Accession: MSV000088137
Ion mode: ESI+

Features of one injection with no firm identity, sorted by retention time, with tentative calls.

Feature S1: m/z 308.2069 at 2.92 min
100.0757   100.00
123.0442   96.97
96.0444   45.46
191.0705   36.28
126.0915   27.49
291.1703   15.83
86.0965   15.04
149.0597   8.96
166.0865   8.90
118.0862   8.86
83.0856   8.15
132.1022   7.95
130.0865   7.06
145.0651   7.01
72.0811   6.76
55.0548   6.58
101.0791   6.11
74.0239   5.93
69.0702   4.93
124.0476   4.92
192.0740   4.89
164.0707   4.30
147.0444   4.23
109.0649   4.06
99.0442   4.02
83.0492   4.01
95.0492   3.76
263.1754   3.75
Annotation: Ion formula probably C14H30NO6+. A better scan would help confirm this.
Peak assignments: 166.0865: C9H12NO2+ | 164.0707: C9H10NO2+ | 149.0597: C9H9O2+ | 147.0444: C9H7O2+ | 145.0651: C10H9O+ | 132.1022: C6H14NO2+ | 130.0865: C6H12NO2+ | 126.0915: C7H12NO+ | 123.0442: C7H7O2+ | 118.0862: C5H12NO2+ | 109.0649: C7H9O+ | 100.0757: C5H10NO+ | 99.0442: C5H7O2+ | 96.0444: C5H6NO+ | 86.0965: C5H12N+ | 83.0856: C6H11+ | 83.0492: C5H7O+ | 74.0239: C2H4NO2+ | 72.0811: C4H10N+ | 69.0702: C5H9+ | 55.0548: C4H7+

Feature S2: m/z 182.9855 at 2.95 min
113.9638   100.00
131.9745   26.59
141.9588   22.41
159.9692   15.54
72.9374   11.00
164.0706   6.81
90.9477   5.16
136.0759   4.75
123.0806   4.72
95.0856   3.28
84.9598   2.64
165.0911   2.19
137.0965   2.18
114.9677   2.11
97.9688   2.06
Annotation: Reads as inorganic or metal-containing ion.

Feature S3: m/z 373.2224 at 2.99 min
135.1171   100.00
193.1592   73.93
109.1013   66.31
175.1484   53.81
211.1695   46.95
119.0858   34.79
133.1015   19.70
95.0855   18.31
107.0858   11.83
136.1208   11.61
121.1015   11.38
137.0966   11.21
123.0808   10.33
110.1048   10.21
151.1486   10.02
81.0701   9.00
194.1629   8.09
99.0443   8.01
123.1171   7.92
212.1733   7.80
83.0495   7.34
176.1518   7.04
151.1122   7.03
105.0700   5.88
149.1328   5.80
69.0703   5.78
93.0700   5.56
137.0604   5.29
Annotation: Ion C19H33O7+, likely [M+H]+ of C19H32O7; structure open. Likely class: Fatty Acyls.
Candidates for C19H32O7 [M+H]+, with the chance of each: CC1=CC(=O)CC(C)(C)C1CCC(C)OC1OC(CO)C(O)C(O)C1O, p=0.12 | something else, p=0.88
Peak assignments: 211.1695: C13H23O2+ | 193.1592: C13H21O+ | 175.1484: C13H19+ | 151.1486: C11H19+ | 151.1122: C10H15O+ | 149.1328: C11H17+ | 137.0966: C9H13O+ | 137.0604: C8H9O2+ | 135.1171: C10H15+ | 133.1015: C10H13+ | 123.1171: C9H15+ | 123.0808: C8H11O+ | 121.1015: C9H13+ | 119.0858: C9H11+ | 109.1013: C8H13+ | 107.0858: C8H11+ | 105.0700: C8H9+ | 99.0443: C5H7O2+ | 95.0855: C7H11+ | 93.0700: C7H9+ | 83.0495: C5H7O+ | 81.0701: C6H9+ | 69.0703: C5H9+

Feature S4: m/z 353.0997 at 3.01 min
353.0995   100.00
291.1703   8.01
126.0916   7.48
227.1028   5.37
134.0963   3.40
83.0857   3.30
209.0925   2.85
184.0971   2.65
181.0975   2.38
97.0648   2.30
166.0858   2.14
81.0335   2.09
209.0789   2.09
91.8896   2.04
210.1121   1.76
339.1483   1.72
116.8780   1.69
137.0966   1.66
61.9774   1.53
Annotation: Ion formula probably C18H18NaO6+. A better scan would help confirm this.

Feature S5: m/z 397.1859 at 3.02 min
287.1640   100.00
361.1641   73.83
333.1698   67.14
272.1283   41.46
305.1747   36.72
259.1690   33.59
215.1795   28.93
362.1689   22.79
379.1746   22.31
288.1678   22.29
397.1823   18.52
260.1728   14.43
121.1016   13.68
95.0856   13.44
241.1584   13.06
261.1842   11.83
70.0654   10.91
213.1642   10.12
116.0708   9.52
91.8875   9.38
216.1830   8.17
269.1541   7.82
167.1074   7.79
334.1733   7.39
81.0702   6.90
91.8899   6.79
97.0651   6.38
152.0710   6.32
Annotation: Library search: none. Formula: undetermined. Mass differences fit H2O to 379.1746, 2 H2O to 361.1641, CH2O2 + H2O to 333.1698. Fragments with one fitting formula: 167.1074 C10H15O2+, 152.0710 C8H10NO2+, 121.1016 C9H13+, 116.0708 C5H10NO2+, 97.0651 C6H9O+, 95.0856 C7H11+, 81.0702 C6H9+, 70.0654 C4H8N+.

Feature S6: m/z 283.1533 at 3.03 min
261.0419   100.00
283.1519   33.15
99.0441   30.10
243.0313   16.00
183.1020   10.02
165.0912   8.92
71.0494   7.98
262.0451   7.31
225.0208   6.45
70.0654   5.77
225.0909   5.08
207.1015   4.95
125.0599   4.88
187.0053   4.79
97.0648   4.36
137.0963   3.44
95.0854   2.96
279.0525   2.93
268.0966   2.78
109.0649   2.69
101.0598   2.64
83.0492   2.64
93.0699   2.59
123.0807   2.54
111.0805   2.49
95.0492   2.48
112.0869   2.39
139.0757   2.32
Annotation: Ion formula probably C15H23O5+. A better scan would help confirm this. Some main peaks are unassigned, so the spectrum may be mixed.

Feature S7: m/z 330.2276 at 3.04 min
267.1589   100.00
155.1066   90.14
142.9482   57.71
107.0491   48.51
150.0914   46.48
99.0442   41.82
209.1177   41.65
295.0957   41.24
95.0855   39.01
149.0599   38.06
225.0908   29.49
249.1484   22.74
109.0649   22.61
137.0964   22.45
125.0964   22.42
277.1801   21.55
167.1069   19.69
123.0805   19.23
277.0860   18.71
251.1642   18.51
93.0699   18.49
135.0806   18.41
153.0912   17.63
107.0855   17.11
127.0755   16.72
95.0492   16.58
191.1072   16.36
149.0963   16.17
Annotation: Ion formula probably C17H32NO5+.
Peak assignments: 277.1801: C17H25O3+ loss of 2 H2O + NH3 | 267.1589: C15H23O4+ loss of C2H9NO | 251.1642: C15H23O3+ loss of C2H9NO2 | 249.1484: C15H21O3+ loss of C2H11NO2 | 167.1069: C10H15O2+ | 155.1066: C9H15O2+ | 153.0912: C9H13O2+ | 150.0914: C9H12NO+ | 149.0963: C10H13O+ | 149.0599: C9H9O2+ | 137.0964: C9H13O+ | 135.0806: C9H11O+ | 127.0755: C7H11O2+ | 125.0964: C8H13O+ | 123.0805: C8H11O+ | 109.0649: C7H9O+ | 107.0855: C8H11+ | 107.0491: C7H7O+ | 99.0442: C5H7O2+ | 95.0855: C7H11+ | 95.0492: C6H7O+ | 93.0699: C7H9+

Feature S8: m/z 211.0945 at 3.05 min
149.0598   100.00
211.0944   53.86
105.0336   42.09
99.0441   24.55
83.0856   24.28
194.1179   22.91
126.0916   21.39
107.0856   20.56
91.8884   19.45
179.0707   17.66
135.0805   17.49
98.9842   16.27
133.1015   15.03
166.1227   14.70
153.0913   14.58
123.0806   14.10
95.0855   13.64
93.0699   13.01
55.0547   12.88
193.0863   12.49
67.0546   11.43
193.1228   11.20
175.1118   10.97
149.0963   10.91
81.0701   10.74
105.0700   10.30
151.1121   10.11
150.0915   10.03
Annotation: Ion formula probably C9H16NaO4+. A better scan would help confirm this.

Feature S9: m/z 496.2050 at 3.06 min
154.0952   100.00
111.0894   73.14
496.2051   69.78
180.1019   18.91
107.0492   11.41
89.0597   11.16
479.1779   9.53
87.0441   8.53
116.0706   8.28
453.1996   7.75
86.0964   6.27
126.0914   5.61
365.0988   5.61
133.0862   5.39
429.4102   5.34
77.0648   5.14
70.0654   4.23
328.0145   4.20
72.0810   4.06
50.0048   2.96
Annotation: Ion C24H31N3NaO7+, likely [M+Na]+ of C24H31N3O7; structure open.
Peak assignments: 496.2051: precursor | 479.1779: C24H28N2NaO7+ loss of NH3 | 453.1996: C23H30N2NaO6+ loss of HNCO | 365.0988: C19H18NaO6+ | 180.1019: C10H14NO2+ | 154.0952: C5H13N3NaO+ | 126.0914: C7H12NO+ | 116.0706: C5H10NO2+ | 111.0894: C4H12N2Na+ | 107.0492: C7H7O+ | 87.0441: C4H7O2+ | 86.0964: C5H12N+ | 72.0810: C4H10N+ | 70.0654: C4H8N+

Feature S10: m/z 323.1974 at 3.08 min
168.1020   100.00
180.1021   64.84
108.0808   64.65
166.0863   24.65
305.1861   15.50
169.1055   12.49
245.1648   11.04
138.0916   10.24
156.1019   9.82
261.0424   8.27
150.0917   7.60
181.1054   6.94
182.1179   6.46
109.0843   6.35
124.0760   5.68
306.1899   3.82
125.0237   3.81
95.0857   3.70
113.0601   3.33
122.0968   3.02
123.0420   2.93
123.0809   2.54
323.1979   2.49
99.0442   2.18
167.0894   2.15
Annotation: Ion formula probably C17H27N2O4+.
Peak assignments: 323.1979: precursor | 305.1861: C17H25N2O3+ loss of H2O | 245.1648: C15H21N2O+ loss of C2H6O3 | 182.1179: C10H16NO2+ | 180.1021: C10H14NO2+ | 168.1020: C9H14NO2+ | 166.0863: C9H12NO2+ | 156.1019: C8H14NO2+ | 150.0917: C9H12NO+ | 138.0916: C8H12NO+ | 124.0760: C7H10NO+ | 108.0808: C7H10N+

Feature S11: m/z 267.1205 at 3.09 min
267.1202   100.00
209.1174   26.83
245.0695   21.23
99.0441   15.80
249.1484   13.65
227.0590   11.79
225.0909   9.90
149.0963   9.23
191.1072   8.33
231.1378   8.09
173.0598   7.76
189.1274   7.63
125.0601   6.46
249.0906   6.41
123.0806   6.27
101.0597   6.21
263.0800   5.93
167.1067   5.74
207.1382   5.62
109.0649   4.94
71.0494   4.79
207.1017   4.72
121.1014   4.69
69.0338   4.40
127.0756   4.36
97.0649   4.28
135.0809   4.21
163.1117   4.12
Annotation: Ion C12H20NaO5+, likely [M+Na]+ of C12H20O5; structure open.
Peak assignments: 267.1202: precursor | 209.1174: C12H17O3+ loss of H3NaO2 | 207.1017: C12H15O3+ loss of H5NaO2 | 191.1072: C12H15O2+ loss of H5NaO3 | 167.1067: C10H15O2+ | 163.1117: C11H15O+ | 149.0963: C10H13O+ | 135.0809: C9H11O+ | 127.0756: C7H11O2+ | 125.0601: C7H9O2+ | 123.0806: C8H11O+ | 121.1014: C9H13+ | 109.0649: C7H9O+ | 101.0597: C5H9O2+ | 99.0441: C5H7O2+ | 97.0649: C6H9O+ | 71.0494: C4H7O+ | 69.0338: C4H5O+

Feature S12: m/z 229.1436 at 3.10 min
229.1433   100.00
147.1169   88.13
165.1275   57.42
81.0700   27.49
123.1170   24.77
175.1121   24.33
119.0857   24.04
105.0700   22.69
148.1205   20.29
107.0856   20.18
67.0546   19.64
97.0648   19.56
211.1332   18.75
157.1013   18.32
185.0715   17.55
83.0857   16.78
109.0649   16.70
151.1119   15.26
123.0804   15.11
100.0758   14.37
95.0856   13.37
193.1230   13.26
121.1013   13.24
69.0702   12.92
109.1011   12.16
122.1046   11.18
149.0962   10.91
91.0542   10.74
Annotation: A weak lead: FA 12:2;O2, C12H20O4, [M+H]+.
Peak assignments: 229.1433: precursor | 211.1332: C12H19O3+ loss of H2O | 193.1230: C12H17O2+ loss of 2 H2O | 175.1121: C12H15O+ loss of 3 H2O | 165.1275: C11H17O+ loss of CH2O2 + H2O | 157.1013: C12H13+ loss of H8O4 | 151.1119: C10H15O+ loss of C2H6O3 | 149.0962: C10H13O+ loss of C2H8O3 | 147.1169: C11H15+ loss of CH6O4 | 123.1170: C9H15+ | 123.0804: C8H11O+ | 121.1013: C9H13+ | 119.0857: C9H11+ | 109.1011: C8H13+ | 109.0649: C7H9O+ | 107.0856: C8H11+ | 105.0700: C8H9+ | 97.0648: C6H9O+ | 95.0856: C7H11+ | 91.0542: C7H7+ | 83.0857: C6H11+ | 81.0700: C6H9+ | 69.0702: C5H9+ | 67.0546: C5H7+

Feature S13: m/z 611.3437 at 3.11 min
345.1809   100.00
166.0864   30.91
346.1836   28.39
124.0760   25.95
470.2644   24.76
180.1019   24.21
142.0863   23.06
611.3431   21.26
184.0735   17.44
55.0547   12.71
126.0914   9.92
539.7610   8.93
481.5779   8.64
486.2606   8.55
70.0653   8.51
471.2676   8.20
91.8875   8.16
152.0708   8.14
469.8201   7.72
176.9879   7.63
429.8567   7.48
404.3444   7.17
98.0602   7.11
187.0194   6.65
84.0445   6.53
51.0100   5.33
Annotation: Ion C33H47N4O7+, likely [M+H]+ of C33H46N4O7; structure open. Likely class: Tetrapyrroles and derivatives.
Candidates for C33H46N4O7 [M+H]+, with the chance of each: CCC1C(C=C2NC(Cc3[nH]c(CC4NC(=O)C(C(C)O)=C4C)c(C)c3CCC(=O)O)=C(CCC(=O)O)C2C)NC(=O)C1C, p=0.09 | CCC1C(CC2=NC(Cc3[nH]c(CC4NC(=O)C(CCO)=C4C)c(C)c3CCC(=O)O)C(CCC(=O)O)=C2C)NC(=O)C1C (in silico), p=0.07 | CCC1=C(C)C(Cc2[nH]c(Cc3[nH]c(CC4NC(=O)C(C)C4CCO)c(C)c3CCC(=O)O)c(CCC(=O)O)c2C)NC1=O (in silico), p=0.04 | something else, p=0.80
Peak assignments: 611.3431: precursor | 486.2606: C26H36N3O6+ | 470.2644: C26H36N3O5+ | 345.1809: C19H25N2O4+ | 180.1019: C10H14NO2+ | 166.0864: C9H12NO2+ | 152.0708: C8H10NO2+ | 142.0863: C7H12NO2+ | 126.0914: C7H12NO+ | 124.0760: C7H10NO+ | 98.0602: C5H8NO+ | 84.0445: C4H6NO+ | 70.0653: C4H8N+ | 55.0547: C4H7+

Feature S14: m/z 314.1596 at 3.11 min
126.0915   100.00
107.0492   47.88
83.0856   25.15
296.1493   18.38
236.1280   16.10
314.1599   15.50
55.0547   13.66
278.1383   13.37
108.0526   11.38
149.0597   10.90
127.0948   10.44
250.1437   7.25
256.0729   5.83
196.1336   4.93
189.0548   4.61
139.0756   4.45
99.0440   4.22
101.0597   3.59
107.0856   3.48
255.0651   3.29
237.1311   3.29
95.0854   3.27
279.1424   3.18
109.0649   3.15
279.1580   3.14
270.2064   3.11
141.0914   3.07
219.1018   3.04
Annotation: Ion formula probably C15H24NO6+. A better scan would help confirm this.
Peak assignments: 314.1599: precursor | 296.1493: C15H22NO5+ loss of H2O | 278.1383: C15H20NO4+ loss of 2 H2O | 250.1437: C14H20NO3+ loss of CH2O2 + H2O | 236.1280: C13H18NO3+ loss of C2H6O3 | 196.1336: C11H18NO2+ | 149.0597: C9H9O2+ | 139.0756: C8H11O2+ | 126.0915: C7H12NO+ | 107.0492: C7H7O+ | 99.0440: C5H7O2+ | 83.0856: C6H11+ | 55.0547: C4H7+

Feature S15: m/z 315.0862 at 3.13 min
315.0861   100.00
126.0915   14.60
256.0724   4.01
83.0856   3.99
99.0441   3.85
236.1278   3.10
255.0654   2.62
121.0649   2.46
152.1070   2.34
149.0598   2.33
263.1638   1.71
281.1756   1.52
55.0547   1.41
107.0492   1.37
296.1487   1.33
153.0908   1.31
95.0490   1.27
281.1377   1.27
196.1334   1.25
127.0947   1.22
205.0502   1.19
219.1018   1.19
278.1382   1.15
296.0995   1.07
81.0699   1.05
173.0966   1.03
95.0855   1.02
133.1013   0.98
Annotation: Ion formula probably C17H15O6+. A better scan would help confirm this.

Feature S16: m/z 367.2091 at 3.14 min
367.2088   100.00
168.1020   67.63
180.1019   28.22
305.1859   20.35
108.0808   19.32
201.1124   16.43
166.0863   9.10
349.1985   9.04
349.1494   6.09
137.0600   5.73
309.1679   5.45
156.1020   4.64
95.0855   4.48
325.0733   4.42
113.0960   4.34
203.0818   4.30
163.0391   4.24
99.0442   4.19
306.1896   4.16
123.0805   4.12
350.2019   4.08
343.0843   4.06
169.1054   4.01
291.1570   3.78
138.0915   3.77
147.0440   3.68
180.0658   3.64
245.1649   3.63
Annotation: Ion formula probably C18H32NaO6+. A better scan would help confirm this. Some main peaks are unassigned, so the spectrum may be mixed.

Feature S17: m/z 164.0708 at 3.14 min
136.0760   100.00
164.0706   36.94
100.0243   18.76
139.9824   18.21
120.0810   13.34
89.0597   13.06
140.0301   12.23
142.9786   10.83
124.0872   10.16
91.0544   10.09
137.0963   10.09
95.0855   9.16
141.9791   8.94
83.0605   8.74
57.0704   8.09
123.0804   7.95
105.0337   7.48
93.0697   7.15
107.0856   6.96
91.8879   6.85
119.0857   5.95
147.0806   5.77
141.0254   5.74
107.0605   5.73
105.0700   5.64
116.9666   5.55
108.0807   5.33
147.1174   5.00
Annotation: Ion formula probably C9H10NO2+.
Peak assignments: 164.0706: precursor | 136.0760: C8H10NO+ loss of CO | 120.0810: C8H10N+ loss of CO2 | 108.0807: C7H10N+ loss of C2O2 | 105.0700: C8H9+ loss of CHNO2 | 105.0337: C7H5O+ loss of C2H5NO | 93.0697: C7H9+ loss of C2HNO2 | 91.0544: C7H7+ loss of C2H3NO2

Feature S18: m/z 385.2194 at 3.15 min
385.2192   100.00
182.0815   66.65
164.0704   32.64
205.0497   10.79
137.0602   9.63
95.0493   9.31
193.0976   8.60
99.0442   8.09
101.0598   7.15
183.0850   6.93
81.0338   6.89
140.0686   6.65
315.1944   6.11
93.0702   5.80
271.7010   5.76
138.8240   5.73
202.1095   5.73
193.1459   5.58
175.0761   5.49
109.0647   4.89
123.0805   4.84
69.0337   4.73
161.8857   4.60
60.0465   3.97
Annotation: Ion formula probably C18H34NaO7+. This ion alone may not settle the call.

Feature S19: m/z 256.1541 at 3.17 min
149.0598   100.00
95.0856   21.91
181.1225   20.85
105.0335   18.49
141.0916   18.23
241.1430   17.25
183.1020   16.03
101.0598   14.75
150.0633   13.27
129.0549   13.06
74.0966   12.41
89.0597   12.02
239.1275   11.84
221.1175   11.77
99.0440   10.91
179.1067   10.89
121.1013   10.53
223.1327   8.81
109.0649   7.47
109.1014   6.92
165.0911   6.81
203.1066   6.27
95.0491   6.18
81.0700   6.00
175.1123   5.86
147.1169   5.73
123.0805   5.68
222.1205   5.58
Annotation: Composition C13H22NO4+; not identified further. Likely class: Benzene and substituted derivatives.
Peak assignments: 239.1275: C13H19O4+ loss of NH3 | 221.1175: C13H17O3+ loss of H2O + NH3 | 203.1066: C13H15O2+ loss of 2 H2O + NH3 | 183.1020: C10H15O3+ loss of C3H7NO | 181.1225: C11H17O2+ loss of C2H5NO2 | 179.1067: C11H15O2+ loss of C2H7NO2 | 175.1123: C12H15O+ loss of CH7NO3 | 165.0911: C10H13O2+ loss of C3H9NO2 | 147.1169: C11H15+ | 141.0916: C8H13O2+ | 129.0549: C6H9O3+ | 123.0805: C8H11O+ | 121.1013: C9H13+ | 109.1014: C8H13+ | 109.0649: C7H9O+ | 105.0335: C7H5O+ | 101.0598: C5H9O2+ | 99.0440: C5H7O2+ | 95.0856: C7H11+ | 95.0491: C6H7O+ | 89.0597: C4H9O2+ | 81.0700: C6H9+
